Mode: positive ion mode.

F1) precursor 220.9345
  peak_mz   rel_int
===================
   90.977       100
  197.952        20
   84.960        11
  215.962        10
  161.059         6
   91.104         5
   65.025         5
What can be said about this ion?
Reads as inorganic or metal-containing ion. Retention 0.3 min.

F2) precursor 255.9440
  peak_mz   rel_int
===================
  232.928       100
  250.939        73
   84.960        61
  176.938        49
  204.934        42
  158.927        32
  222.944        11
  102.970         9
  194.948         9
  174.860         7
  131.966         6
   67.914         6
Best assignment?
Reads as inorganic or metal-containing ion. Retention 3.0 min.

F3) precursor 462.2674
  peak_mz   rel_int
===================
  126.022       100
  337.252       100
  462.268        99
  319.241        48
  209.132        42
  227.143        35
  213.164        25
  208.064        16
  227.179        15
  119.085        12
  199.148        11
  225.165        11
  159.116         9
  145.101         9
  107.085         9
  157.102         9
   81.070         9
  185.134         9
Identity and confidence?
Tentative composition C26H40NO4S+. Retention 4.1 min.
Assigned peaks: 462.268 C26H40NO4S+ (precursor); 337.252 C24H33O+; 319.241 C24H31+; 227.179 C17H23+; 227.143 C16H19O+; 213.164 C16H21+; 209.132 C16H17+; 208.064 C7H14NO4S+; 199.148 C15H19+; 159.116 C12H15+; 157.102 C12H13+; 145.101 C11H13+; 126.022 C2H8NO3S+; 119.085 C9H11+; 107.085 C8H11+; 81.070 C6H9+

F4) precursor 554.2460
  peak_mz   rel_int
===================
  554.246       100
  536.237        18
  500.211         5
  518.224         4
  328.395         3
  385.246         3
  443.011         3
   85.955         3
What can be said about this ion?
Precursor loses H2O to 536.237, 2 H2O to 518.224. Formula candidates: C27H37N3NaO8+ 0.26. Retention 4.2 min.

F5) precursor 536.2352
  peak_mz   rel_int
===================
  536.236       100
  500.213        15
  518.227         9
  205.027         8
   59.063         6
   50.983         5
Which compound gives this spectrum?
Tentative composition C24H34N5O9+. Retention 4.4 min.
Candidates for C24H33N5O9 [M+H]+, with the chance of each: Cc1cc2nc3c(=O)[nH]c(=O)nc-3n(CCCCCCC(=O)O)c2cc1NCC(O)C(O)C(O)C(O)CO 0.35; something else 0.65
Assigned peaks: 536.236 C24H34N5O9+ (precursor); 500.213 C24H30N5O7+ (2 H2O lost)

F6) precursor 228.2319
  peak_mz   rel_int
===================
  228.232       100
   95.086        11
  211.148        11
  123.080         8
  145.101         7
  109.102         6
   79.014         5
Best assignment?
Composition C14H30NO+; not identified further. Retention 4.6 min.

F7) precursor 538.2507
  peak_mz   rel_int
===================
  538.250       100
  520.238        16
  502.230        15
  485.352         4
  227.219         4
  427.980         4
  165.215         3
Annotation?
Precursor loses 2 H2O to 502.230. Formula candidates: C23H40NO13+ 0.57. The first would be C23H39NO13 as [M+H]+. Under C23H40NO13+: peaks explained: 520.238 C23H38NO12+, 502.230 C23H36NO11+. Retention 5.1 min.

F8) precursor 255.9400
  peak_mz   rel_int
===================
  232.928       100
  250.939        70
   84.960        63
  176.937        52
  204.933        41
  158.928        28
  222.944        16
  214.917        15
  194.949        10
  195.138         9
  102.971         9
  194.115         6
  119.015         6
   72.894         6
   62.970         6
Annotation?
Reads as inorganic or metal-containing ion. Retention 5.6 min.

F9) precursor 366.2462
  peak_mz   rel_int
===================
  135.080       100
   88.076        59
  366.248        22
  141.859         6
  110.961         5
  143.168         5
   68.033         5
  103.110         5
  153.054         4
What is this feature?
Formula candidates: C21H36NO2S+ 0.18. Retention 5.7 min.

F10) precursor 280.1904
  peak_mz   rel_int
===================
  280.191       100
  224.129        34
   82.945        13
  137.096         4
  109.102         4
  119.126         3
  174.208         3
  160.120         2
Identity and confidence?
Tentative composition C16H26NO3+. Retention 6.2 min.
Assigned peaks: 280.191 C16H26NO3+ (precursor); 224.129 C12H18NO3+ (C4H8 lost); 137.096 C9H13O+; 109.102 C8H13+

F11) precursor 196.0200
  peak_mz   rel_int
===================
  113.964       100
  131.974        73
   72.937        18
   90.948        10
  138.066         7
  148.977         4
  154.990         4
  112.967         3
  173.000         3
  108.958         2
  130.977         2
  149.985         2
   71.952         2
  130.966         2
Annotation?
Reads as inorganic or metal-containing ion. Retention 7.8 min.

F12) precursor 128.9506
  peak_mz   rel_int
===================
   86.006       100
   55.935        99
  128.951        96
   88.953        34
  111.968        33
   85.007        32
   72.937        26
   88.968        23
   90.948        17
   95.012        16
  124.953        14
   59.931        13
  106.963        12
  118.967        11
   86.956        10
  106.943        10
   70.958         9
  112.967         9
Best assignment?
Reads as inorganic or metal-containing ion. Retention 12.0 min.

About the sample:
MS platform: Q Exactive
Study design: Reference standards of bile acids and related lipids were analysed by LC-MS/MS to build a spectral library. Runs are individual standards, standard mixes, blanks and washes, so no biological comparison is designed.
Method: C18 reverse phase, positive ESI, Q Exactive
Run type: standard
Study: ONR Primary Bile acids
